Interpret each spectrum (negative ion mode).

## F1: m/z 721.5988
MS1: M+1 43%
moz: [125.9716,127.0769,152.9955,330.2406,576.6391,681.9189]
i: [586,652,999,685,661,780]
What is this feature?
Best ion formula, uncertain: C44H81O7-. A better scan would help confirm this. Some main peaks are unassigned, so the spectrum may be mixed. Retention time: 18.8 min. Collision energy 30.

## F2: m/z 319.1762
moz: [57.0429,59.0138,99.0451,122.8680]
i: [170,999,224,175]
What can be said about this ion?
Best ion formula, uncertain: C15H27O7-. The spectrum may be mixed. Retention time: 19.2 min. Collision energy 30.
Peak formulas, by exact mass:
- 59.0138 C2H3O2-
- 99.0451 C5H7O2-

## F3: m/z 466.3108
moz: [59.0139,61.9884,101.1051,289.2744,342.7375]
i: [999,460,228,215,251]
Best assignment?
Ranked ion formulas (unconfirmed): C25H44N3O3S- 0.11. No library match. The spectrum may be mixed. Retention time: 18.9 min. Collision energy 30.

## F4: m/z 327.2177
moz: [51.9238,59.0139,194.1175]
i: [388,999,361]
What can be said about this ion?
Best ion formula, uncertain: C18H31O5-. This ion alone may not settle the call. The spectrum may be mixed. Retention time: 18.9 min. Collision energy 30.
Peak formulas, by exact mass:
- 59.0139 C2H3O2-

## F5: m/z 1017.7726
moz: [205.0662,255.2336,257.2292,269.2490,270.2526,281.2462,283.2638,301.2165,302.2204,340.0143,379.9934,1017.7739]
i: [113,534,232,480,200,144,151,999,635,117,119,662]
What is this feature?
[M-H]- of C60H108NO9P; a weak lead is CCC=CCC=CCC=CCC=CCC=CCCCC(=O)OC(COC(=O)CCCCCCCCCCCCCCCC)COP(=O)(O)OCCNC(=O)CCCCCCCCCCCCCCCCC or something close to it. What was isolated is the M+1 isotope of that ion. Retention time: 19.1 min. Collision energy 30.

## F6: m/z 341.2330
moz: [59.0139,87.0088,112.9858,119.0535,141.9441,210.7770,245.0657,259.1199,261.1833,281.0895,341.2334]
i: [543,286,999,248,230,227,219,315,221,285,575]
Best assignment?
Formula: undetermined. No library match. The spectrum may be mixed. Retention time: 19.0 min. Collision energy 30.

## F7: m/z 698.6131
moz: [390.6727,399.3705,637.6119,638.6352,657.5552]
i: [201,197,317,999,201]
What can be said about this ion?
Likely inorganic or metal-containing ion. The spectrum may be mixed. Retention time: 18.9 min. Collision energy 30.

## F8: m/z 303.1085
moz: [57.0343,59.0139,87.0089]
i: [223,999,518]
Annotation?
Best ion formula, uncertain: C13H19O8-. The spectrum may be mixed. Retention time: 18.8 min. Collision energy 30.
Peak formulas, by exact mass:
- 57.0343 C3H5O-
- 59.0139 C2H3O2-
- 87.0089 C3H3O3-

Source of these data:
Instrument: Thermo Orbitrap ID-X Tribrid
Run type: pooled QC
Method: negative mode lipidomics, C18
Sample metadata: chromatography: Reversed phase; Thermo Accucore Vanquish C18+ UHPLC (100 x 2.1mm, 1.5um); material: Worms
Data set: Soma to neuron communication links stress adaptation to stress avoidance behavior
